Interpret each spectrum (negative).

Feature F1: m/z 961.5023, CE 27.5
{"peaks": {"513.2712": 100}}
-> Best ion formula, uncertain: C47H77O20-. Confidence 0.51.
Fragment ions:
  513.2712 C26H41O10-

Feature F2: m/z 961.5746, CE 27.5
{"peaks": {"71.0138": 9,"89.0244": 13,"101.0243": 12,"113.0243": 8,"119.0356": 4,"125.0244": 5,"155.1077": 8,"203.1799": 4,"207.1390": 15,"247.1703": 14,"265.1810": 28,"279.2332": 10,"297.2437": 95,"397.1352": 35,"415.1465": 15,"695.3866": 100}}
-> Small ions: 155.1077 C9H15O2-, 113.0243 C5H5O3-, 101.0243 C4H5O3-, 89.0244 C3H5O3-, 71.0138 C3H3O2-. No formula scored well. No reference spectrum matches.

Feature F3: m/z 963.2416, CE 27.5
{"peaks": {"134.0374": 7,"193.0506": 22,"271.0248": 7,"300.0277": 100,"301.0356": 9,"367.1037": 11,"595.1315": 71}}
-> Likely formula C43H48O25 ([M-H]-, ion C43H47O25-). Confidence 0.87.
Fragment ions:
  193.0506 C10H9O4-
  300.0277 C15H8O7-•
  301.0356 C15H9O7-
  367.1037 C17H19O9-
  595.1315 C26H27O16-

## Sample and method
Source given for the study: Coptis chinensis
Mass spectrometer: Q Exactive
Project: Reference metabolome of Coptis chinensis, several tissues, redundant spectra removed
